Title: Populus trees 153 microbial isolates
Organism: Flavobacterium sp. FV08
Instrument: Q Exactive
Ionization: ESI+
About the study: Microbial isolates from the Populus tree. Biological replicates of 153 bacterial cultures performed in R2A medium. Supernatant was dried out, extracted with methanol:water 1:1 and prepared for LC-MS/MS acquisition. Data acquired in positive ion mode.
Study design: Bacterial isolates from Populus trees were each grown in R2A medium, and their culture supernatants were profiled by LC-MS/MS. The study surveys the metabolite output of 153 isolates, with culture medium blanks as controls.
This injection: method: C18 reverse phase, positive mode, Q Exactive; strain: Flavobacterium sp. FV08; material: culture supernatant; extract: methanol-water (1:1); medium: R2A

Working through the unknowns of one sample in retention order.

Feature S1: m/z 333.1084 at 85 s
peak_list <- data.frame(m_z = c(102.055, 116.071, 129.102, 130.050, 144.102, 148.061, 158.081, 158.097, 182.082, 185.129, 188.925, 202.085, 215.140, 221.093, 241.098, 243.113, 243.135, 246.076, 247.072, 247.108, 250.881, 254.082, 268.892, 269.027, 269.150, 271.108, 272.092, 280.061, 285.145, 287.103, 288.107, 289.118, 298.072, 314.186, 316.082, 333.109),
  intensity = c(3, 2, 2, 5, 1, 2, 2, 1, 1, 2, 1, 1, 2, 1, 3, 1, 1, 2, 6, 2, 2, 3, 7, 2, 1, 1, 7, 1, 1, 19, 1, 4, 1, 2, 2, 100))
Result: C16H17N2O6+; most likely C16H16N2O6 as [M+H]+. No structure assigned. Confidence 0.82.
Peak assignments: 102.055 C4H8NO2+ | 116.071 C5H10NO2+ | 130.050 C5H8NO3+ | 148.061 C5H10NO4+ | 158.081 C7H12NO3+ | 158.097 C11H12N+ | 182.082 C9H12NO3+ | 221.093 C11H13N2O3+ | 241.098 C14H13N2O2+ | 243.113 C14H15N2O2+ | 246.076 C13H12NO4+ | 247.072 C12H11N2O4+ | 247.108 C13H15N2O3+ | 254.082 C15H12NO3+ | 271.108 C15H15N2O3+ | 272.092 C15H14NO4+ | 280.061 C16H10NO4+ | 287.103 C15H15N2O4+ | 289.118 C15H17N2O4+ | 298.072 C16H12NO5+ | 316.082 C16H14NO6+ | 333.109 C16H17N2O6+ precursor

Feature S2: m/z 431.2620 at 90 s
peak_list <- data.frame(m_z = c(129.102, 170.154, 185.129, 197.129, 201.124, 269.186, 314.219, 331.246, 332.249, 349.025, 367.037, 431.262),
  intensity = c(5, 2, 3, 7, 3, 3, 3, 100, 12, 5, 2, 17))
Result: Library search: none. Formula: undetermined.

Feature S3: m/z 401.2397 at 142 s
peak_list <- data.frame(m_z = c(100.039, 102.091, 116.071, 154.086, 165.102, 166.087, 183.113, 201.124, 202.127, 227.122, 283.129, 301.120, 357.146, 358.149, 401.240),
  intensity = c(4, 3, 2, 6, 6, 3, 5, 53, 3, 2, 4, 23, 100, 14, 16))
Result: Ion formula probably C18H33N4O6+. This ion alone may not settle the call. Much of the strong signal is not assigned to this ion.

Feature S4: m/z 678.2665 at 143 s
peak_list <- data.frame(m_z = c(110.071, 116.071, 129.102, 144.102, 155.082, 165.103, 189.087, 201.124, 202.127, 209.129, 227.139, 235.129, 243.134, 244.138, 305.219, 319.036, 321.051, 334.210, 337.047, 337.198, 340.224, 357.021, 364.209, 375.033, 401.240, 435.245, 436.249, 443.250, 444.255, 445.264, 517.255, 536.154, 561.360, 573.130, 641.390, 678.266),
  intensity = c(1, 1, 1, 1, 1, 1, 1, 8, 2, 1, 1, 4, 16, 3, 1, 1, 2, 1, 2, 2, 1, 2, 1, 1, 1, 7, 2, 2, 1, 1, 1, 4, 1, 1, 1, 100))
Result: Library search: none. Formula: undetermined. Small ions: 129.102 C6H13N2O+, 116.071 C5H10NO2+.

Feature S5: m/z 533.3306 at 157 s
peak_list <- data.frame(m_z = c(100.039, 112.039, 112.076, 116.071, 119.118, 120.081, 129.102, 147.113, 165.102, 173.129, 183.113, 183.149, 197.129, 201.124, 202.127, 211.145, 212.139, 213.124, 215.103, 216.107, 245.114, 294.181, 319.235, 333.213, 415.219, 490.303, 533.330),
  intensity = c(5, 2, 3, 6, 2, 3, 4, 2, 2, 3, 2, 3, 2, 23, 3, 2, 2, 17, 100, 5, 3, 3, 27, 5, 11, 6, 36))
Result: C23H45N6O8+; most likely C23H44N6O8 as [M+H]+. No structure assigned. Likely class: Fatty Acyls. Confidence 0.95.
Chance of each structure for C23H44N6O8 [M+H]+: NCCCCCN(O)C(=O)CCC(=O)NCCCCCN(O)C(=O)CCC(=O)NCCCCC[N+](=O)[O-] 0.30 | NCCCCCN(O)C(=O)CCC(O)=NCCCCCN(O)C(=O)CCC(O)=NCCCCN(O)C=O (in silico) 0.04 | none of these 0.66
Peak assignments: 100.039 C4H6NO2+ | 116.071 C5H10NO2+ | 129.102 C6H13N2O+ | 201.124 C9H17N2O3+ | 213.124 C10H17N2O3+ | 215.103 C9H15N2O4+ | 319.235 C14H31N4O4+ | 333.213 C14H29N4O5+ | 415.219 C18H31N4O7+ | 533.330 C23H45N6O8+ precursor

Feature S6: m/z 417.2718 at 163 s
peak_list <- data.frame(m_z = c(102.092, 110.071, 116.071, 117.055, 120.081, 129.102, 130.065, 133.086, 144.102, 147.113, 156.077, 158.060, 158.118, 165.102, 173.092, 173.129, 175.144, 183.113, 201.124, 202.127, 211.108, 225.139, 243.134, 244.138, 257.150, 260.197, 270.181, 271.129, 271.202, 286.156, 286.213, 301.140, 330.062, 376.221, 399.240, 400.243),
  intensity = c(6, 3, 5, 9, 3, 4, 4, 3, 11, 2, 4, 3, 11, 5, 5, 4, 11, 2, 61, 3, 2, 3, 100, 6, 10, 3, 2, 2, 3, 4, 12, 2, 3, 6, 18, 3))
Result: C19H37N4O6+; most likely C19H36N4O6 as [M+H]+. No structure assigned. Confidence 0.88.
Chance of each structure for C19H36N4O6 [M+H]+: CCC(=O)NCCCCCN(O)C(=O)CCC(=O)NCCCCCN(O)C(C)=O (in silico) 0.09 | CCC(=O)N(O)CCCCCNC(=O)CCC(=O)N(O)CCCCCNC(C)=O (in silico) 0.05 | none of these 0.86
Peak assignments: 102.092 C5H12NO+ | 116.071 C5H10NO2+ | 117.055 C5H9O3+ | 129.102 C6H13N2O+ | 130.065 C9H8N+ | 144.102 C7H14NO2+ | 156.077 C6H10N3O2+ | 158.118 C8H16NO2+ | 165.102 C9H13N2O+ | 173.092 C7H13N2O3+ | 175.144 C8H19N2O2+ | 201.124 C9H17N2O3+ | 243.134 C11H19N2O4+ | 257.150 C12H21N2O4+ | 286.156 C16H20N3O2+ | 286.213 C14H28N3O3+

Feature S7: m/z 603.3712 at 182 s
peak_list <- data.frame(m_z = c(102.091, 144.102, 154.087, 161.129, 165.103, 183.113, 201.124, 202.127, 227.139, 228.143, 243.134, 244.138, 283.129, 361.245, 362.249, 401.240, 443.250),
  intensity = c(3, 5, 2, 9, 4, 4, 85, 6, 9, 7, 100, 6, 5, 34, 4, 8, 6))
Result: [M+H]+ of C27H50N6O9; probably CC(=O)NCCCCCN(O)C(=O)CCC(=O)NCCCCCN(O)C(=O)CCC(=O)NCCCCCN(O)C(C)=O or a near isomer. Likely class: Fatty Acyls. Confidence 0.73.
Chance of each structure for C27H50N6O9 [M+H]+: CC(=O)NCCCCCN(O)C(=O)CCC(=O)NCCCCCN(O)C(=O)CCC(=O)NCCCCCN(O)C(C)=O 0.19 | none of these 0.81
Peak assignments: 144.102 C7H14NO2+ | 161.129 C7H17N2O2+ | 165.103 C9H13N2O+ | 201.124 C9H17N2O3+ | 227.139 C11H19N2O3+ | 243.134 C11H19N2O4+ | 283.129 C13H19N2O5+ | 361.245 C16H33N4O5+ | 401.240 C18H33N4O6+ | 443.250 C20H35N4O7+

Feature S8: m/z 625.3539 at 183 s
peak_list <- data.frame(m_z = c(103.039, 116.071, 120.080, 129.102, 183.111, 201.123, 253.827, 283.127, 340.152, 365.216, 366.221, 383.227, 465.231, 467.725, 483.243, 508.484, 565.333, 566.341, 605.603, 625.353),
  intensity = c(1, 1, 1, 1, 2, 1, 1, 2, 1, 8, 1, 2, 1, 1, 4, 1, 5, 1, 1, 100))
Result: Likely CC(=O)NCCCCCN(O)C(=O)CCC(=O)NCCCCCN(O)C(=O)CCC(=O)NCCCCCN(O)C(C)=O (C27H50N6O9, [M+Na]+). Confidence 0.73.
Chance of each structure for C27H50N6O9 [M+Na]+: CC(=O)NCCCCCN(O)C(=O)CCC(=O)NCCCCCN(O)C(=O)CCC(=O)NCCCCCN(O)C(C)=O 0.73 | CC(=O)NCCCCCN(O)C(=O)CCC(=O)NC(C)(C)C(C)N(O)C(=O)CCC(=O)NC(C)C(C)(C)N(O)C(C)=O 0.06 | none of these 0.21
Peak assignments: 103.039 C4H7O3+ | 116.071 C5H10NO2+ (*CCCN(O)C(C)=O) | 120.080 C8H10N+ | 129.102 C6H13N2O+ | 183.111 C7H16N2NaO2+ | 201.123 C9H17N2O3+ | 283.127 C11H20N2NaO5+ | 365.216 C16H30N4NaO4+ | 383.227 C16H32N4NaO5+ | 465.231 C17H33N6O9+ | 483.243 C20H36N4NaO8+ | 565.333 C25H46N6NaO7+ | 625.353 C27H50N6NaO9+ precursor

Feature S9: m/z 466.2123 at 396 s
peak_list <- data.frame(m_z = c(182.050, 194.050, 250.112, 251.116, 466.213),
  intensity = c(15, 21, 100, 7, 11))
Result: Ion formula probably C21H32N5O5S+. Confidence 0.73.
Chance of each structure for C21H31N5O5S [M+H]+: C=C(C)CCN(c1nc(SC)nc2c1ncn2C1OC(CO)C(O)C1O)C(O)CC(=C)C 0.20 | none of these 0.80
Peak assignments: 182.050 C6H8N5S+ | 194.050 C7H8N5S+ | 250.112 C11H16N5S+ | 466.213 C21H32N5O5S+ precursor

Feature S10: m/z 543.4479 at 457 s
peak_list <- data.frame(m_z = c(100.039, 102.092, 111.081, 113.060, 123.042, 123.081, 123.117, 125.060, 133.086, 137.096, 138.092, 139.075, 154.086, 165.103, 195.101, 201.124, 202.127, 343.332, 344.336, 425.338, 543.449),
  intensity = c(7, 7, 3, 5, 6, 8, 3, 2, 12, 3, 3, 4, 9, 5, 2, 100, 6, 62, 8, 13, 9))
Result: C29H59N4O5+; most likely C29H58N4O5 as [M+H]+. No structure assigned. Confidence 0.79.
Chance of each structure for C29H58N4O5 [M+H]+: CC(C)CCCCCCCCCCCC(=O)N(O)CCCCCNC(=O)CCC(=O)N(O)CCCCCN (in silico) 0.15 | CCCCCCCCCCCCCCC(=O)N(O)CCCCCNC(=O)CCC(=O)N(O)CCCCCN (in silico) 0.03 | none of these 0.82
Peak assignments: 100.039 C4H6NO2+ | 102.092 C5H12NO+ | 113.060 C6H9O2+ | 123.081 C8H11O+ | 154.086 C8H12NO2+ | 165.103 C9H13N2O+ | 201.124 C9H17N2O3+ | 343.332 C20H43N2O2+ | 425.338 C24H45N2O4+ | 543.449 C29H59N4O5+ precursor

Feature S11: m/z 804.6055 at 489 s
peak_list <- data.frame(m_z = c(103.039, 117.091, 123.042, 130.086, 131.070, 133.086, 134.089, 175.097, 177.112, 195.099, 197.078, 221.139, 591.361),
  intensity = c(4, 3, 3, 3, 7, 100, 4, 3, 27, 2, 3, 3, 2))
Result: C40H86NO14+; most likely C40H82O14 as [M+NH4]+. No structure assigned. Likely class: Organooxygen compounds. Confidence 0.84.
Chance of each structure for C40H82O14 [M+NH4]+: CCCCCCCCCCCCCCOCCOCCOCCOCCOCCOCCOCCOCCOCCOCCOCCOCCOCCO 0.51 | none of these 0.49
Peak assignments: 131.070 C6H11O3+ | 133.086 C6H13O3+ | 177.112 C8H17O4+
